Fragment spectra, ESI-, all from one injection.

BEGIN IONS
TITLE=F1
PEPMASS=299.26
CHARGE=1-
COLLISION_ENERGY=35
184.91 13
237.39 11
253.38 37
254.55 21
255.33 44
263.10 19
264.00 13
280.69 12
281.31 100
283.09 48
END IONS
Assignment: Tentative composition C18H35O3-. The call may need more than this one scan. tR 91.2 min.

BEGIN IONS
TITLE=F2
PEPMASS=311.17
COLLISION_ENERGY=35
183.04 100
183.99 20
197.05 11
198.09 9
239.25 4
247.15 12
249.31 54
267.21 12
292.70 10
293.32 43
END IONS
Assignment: Tentative composition C17H27O3S-. The call may need more than this one scan. tR 91.9 min.

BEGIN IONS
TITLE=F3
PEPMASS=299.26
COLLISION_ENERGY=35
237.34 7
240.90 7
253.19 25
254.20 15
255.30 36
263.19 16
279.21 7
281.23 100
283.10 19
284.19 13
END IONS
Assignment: Tentative composition C18H35O3-. The call may need more than this one scan. tR 94.1 min.

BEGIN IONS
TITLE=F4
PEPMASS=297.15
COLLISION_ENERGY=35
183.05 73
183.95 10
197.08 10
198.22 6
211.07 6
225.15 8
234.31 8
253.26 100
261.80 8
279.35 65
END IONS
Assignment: Tentative composition C16H25O3S-. The call may need more than this one scan. tR 90.9 min.

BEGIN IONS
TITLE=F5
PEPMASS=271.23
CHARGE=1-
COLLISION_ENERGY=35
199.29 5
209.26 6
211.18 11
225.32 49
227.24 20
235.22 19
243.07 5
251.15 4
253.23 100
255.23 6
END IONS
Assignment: Tentative composition C16H31O3-. The call may need more than this one scan. tR 92.4 min.

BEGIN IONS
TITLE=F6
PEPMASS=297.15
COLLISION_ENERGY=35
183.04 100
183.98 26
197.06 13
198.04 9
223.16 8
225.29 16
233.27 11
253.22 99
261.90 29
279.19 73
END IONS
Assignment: Tentative composition C16H25O3S-. The call may need more than this one scan. The spectrum may be mixed. tR 91.9 min.

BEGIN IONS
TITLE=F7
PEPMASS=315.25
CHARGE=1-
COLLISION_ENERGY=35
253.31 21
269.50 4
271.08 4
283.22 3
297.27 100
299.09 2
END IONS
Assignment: Tentative composition C18H35O4-. The call may need more than this one scan. tR 94.5 min.

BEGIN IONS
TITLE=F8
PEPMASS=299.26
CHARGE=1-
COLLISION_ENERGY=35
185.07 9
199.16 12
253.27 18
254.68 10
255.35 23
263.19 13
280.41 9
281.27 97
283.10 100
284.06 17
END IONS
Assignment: Tentative composition C18H35O3-. The call may need more than this one scan. tR 93.6 min.

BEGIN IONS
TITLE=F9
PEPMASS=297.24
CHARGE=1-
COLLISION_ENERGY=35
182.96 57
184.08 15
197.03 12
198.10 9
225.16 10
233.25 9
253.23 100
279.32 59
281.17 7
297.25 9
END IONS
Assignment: Tentative composition C18H33O3-. The call may need more than this one scan. tR 93.7 min.

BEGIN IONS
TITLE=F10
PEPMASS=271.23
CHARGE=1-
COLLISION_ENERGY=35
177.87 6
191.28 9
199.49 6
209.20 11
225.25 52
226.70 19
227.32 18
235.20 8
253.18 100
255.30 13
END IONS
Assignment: Tentative composition C16H31O3-. The call may need more than this one scan. tR 93.9 min.

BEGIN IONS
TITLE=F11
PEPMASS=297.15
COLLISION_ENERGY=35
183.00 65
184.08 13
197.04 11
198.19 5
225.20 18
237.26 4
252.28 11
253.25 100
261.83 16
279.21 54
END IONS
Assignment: Tentative composition C16H25O3S-. The call may need more than this one scan. The spectrum may be mixed. tR 93.8 min.

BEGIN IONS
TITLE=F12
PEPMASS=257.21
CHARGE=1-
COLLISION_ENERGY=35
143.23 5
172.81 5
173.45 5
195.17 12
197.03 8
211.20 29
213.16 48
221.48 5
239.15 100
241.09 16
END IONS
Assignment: Tentative composition C15H29O3-. The call may need more than this one scan. tR 92.2 min.

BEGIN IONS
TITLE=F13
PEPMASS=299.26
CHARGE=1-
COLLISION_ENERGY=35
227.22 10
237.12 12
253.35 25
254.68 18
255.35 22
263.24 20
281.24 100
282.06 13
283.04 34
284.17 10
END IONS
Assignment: Tentative composition C18H35O3-. The call may need more than this one scan. tR 92.2 min.

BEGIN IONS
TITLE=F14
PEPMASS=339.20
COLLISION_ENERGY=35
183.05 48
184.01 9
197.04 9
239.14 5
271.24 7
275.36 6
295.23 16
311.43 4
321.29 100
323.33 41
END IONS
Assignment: Tentative composition C19H31O3S-. The call may need more than this one scan. The spectrum may be mixed. tR 91.2 min.

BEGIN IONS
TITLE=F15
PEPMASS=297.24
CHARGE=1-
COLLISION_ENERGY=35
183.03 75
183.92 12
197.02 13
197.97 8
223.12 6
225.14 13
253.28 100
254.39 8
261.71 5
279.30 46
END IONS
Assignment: Tentative composition C18H33O3-. The call may need more than this one scan. tR 94.6 min.

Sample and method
Mass spectrometer: LTQ-FT (Thermo Fisher Scientific)
Sample metadata: a blank or control run
Dataset: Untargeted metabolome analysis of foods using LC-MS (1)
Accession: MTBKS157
